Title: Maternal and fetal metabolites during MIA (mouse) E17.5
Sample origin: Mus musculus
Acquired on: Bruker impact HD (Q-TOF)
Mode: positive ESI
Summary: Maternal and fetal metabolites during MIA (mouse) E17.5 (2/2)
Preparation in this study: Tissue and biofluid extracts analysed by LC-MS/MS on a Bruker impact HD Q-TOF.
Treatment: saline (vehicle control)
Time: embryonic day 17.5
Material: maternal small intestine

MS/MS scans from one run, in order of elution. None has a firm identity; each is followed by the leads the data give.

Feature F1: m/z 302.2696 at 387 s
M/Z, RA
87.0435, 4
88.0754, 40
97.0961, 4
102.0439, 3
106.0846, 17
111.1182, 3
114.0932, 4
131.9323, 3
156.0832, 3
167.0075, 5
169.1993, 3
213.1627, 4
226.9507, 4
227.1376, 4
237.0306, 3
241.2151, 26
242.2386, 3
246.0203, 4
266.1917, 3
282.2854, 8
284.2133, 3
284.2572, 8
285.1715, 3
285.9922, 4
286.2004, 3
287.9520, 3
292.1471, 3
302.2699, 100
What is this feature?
[M+H]+ of C17H35NO3; a weak lead is N,N-bis(2-hydroxyethyl)tridecanamide, CCCCCCCCCCCCC(=O)N(CCO)CCO or something close to it.

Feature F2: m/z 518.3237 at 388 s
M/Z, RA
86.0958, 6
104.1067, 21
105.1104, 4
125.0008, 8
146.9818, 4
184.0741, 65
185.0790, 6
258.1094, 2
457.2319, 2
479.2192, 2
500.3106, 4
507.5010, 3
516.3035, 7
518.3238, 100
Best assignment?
A weak lead: LPC 18:3, C26H48NO7P, [M+H]+. This scan alone may not settle the call. Confidence 0.55.
Peaks: 518.3238 C26H49NO7P+ precursor | 184.0741 C5H15NO4P+ | 125.0008 C2H6O4P+ | 104.1067 C5H14NO+ | 86.0958 C5H12N+

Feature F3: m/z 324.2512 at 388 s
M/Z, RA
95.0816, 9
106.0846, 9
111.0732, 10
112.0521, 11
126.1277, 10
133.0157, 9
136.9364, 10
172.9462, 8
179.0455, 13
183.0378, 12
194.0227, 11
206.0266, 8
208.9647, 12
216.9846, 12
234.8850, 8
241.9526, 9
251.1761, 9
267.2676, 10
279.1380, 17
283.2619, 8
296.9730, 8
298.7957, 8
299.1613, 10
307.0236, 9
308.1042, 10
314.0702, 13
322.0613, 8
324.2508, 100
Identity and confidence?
Ion formula probably C17H35NNaO3+. Another ion of the same compound would help confirm this.

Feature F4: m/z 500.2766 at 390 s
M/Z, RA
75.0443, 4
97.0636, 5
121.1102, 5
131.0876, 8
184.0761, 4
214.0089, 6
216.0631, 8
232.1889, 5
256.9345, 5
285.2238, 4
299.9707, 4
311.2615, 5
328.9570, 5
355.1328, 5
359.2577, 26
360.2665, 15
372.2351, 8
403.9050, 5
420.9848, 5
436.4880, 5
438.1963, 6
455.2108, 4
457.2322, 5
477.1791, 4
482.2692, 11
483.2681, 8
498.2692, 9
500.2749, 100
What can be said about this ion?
Ion formula probably C25H43NO7P+. This scan alone may not settle the call.

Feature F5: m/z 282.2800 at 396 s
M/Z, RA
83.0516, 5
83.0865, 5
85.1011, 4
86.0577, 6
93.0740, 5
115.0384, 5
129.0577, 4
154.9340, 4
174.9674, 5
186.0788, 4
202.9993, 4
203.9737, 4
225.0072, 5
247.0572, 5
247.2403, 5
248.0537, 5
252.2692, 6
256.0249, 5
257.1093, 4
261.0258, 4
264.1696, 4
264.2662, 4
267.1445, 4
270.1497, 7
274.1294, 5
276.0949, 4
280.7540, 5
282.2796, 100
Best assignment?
Ion formula probably C18H36NO+. This scan alone may not settle the call.

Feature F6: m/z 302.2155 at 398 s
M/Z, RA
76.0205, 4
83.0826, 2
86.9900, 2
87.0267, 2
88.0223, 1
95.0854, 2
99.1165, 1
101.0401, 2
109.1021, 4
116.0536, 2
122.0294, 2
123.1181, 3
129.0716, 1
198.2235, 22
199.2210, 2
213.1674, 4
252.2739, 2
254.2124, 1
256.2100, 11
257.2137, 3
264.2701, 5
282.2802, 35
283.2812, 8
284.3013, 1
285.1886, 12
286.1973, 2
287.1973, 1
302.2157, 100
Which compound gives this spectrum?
Ion formula probably C16H32NO2S+.

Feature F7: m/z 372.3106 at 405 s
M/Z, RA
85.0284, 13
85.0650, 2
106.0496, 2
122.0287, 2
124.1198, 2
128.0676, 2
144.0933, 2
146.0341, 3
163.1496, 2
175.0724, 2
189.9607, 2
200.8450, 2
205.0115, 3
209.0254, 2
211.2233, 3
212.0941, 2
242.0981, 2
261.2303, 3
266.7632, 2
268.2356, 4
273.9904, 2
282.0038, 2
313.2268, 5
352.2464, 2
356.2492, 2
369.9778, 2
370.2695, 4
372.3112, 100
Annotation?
Ion formula probably C21H42NO4+. This scan alone may not settle the call.

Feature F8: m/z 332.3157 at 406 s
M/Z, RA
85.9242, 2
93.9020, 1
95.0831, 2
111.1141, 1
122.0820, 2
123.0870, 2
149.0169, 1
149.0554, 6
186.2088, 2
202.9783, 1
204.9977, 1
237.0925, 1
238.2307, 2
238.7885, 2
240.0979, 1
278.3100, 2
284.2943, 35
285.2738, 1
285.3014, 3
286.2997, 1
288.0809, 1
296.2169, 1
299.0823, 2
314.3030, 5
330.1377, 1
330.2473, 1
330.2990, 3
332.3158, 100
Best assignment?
Ion formula probably C19H42NO3+. Confidence 0.52.
Peaks: 332.3158 C19H42NO3+ precursor | 284.2943 C18H38NO+ (CH4O2 lost) | 122.0820 C4H12NO3+

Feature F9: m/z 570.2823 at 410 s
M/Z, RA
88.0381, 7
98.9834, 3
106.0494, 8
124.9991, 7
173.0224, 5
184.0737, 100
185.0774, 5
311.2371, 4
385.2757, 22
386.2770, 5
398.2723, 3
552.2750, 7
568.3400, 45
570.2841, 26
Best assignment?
A weak lead: LPS 22:6, C28H44NO9P, [M+H]+. Confidence 0.67.
Peaks: 570.2841 C28H45NO9P+ precursor | 311.2371 C22H31O+ | 184.0737 C5H15NO4P+ | 124.9991 C2H6O4P+ | 106.0494 C3H8NO3+

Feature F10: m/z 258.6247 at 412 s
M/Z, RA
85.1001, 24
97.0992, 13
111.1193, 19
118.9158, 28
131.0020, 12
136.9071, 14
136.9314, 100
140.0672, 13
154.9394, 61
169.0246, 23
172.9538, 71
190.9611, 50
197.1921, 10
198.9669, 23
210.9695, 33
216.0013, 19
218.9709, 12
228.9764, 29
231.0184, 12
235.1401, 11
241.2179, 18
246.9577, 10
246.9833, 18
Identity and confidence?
Likely inorganic or metal-containing ion. Confidence 0.65.

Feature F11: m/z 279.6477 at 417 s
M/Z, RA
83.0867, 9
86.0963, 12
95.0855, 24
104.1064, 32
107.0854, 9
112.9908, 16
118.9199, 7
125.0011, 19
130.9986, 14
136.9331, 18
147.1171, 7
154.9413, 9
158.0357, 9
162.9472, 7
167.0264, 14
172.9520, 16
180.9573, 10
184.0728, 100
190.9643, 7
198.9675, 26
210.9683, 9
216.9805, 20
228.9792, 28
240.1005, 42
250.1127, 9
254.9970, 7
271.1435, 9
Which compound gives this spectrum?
Unknown.

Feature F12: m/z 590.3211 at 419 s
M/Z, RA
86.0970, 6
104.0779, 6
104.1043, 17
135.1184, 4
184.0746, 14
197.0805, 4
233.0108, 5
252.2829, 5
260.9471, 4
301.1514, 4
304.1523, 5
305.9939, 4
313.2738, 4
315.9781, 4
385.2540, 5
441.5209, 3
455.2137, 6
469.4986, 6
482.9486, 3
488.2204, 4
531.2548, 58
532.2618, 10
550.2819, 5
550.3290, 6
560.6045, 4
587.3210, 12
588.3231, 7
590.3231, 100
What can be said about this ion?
Ion formula probably C30H50NNaO7P+. This scan alone may not settle the call.

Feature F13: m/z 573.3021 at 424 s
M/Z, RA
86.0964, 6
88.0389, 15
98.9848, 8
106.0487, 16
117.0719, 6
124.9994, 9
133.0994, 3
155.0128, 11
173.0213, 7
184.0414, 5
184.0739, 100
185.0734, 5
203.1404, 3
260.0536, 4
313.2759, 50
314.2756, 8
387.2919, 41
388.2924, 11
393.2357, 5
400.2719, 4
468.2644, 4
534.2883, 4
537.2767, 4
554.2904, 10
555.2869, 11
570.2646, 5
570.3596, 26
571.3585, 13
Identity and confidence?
A weak lead: LPS 22:5, C28H46NO9P, [M+H]+. The selected precursor is its M+1 isotope peak. Confidence 0.59.

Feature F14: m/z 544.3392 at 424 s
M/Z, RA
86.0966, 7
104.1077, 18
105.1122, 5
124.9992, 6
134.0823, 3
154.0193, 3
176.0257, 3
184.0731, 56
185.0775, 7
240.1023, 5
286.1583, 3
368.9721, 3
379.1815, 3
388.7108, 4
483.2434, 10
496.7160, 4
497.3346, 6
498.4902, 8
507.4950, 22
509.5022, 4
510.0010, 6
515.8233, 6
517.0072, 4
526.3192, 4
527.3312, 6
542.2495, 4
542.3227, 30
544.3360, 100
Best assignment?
Small ions: 86.0966 C5H12N+.

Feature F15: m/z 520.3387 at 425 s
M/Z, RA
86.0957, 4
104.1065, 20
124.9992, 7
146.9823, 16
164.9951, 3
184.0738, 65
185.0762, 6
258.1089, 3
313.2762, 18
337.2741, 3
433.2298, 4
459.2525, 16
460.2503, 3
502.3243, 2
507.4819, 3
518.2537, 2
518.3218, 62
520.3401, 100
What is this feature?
Likely formula C26H50NO7P ([M+H]+, ion C26H51NO7P+).

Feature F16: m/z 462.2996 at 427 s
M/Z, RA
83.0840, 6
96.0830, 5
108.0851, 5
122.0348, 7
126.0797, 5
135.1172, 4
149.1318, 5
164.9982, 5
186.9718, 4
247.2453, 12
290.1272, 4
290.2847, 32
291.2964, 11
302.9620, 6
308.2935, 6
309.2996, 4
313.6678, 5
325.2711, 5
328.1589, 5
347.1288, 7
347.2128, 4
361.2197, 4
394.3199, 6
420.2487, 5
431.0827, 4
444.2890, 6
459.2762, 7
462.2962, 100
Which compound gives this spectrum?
Ion formula probably C23H45NO6P+. This scan alone may not settle the call.

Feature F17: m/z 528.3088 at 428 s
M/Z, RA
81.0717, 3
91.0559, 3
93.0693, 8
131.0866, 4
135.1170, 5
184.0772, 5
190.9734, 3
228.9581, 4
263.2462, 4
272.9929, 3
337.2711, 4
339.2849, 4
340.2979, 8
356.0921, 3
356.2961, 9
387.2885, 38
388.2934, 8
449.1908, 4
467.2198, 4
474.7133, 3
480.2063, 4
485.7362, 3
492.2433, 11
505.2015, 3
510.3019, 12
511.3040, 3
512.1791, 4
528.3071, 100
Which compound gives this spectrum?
Ion formula probably C27H47NO7P+. Class: Glycerophospholipids. Confidence 0.80.
Peaks: 528.3071 C27H47NO7P+ precursor | 387.2885 C25H39O3+ | 356.2961 C24H38NO+ | 190.9734 C5H4O6P+ | 135.1170 C10H15+ | 93.0693 C7H9+

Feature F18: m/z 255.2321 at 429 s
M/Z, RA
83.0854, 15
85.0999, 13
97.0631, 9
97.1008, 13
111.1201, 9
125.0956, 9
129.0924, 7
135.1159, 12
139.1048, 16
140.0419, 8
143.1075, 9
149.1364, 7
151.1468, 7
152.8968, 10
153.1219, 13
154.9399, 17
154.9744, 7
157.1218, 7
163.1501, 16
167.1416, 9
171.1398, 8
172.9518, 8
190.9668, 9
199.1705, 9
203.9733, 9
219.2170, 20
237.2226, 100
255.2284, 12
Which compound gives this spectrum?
Likely formula C16H30O2 ([M+H]+, ion C16H31O2+).

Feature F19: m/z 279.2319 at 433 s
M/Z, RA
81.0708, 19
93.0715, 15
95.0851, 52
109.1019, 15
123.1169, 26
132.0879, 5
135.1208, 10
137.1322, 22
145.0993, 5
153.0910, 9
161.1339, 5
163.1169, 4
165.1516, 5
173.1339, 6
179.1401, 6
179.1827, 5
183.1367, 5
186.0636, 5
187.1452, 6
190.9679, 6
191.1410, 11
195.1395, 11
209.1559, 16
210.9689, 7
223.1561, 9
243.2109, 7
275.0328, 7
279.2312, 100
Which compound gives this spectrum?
Ion formula C18H31O2+; adduct and structure open. This scan alone may not settle the call. Confidence 0.97.
Peaks: 279.2312 C18H31O2+ precursor | 243.2109 C18H27+ (2 H2O lost) | 153.0910 C9H13O2+ | 137.1322 C10H17+ | 123.1169 C9H15+ | 109.1019 C8H13+ | 95.0851 C7H11+ | 81.0708 C6H9+
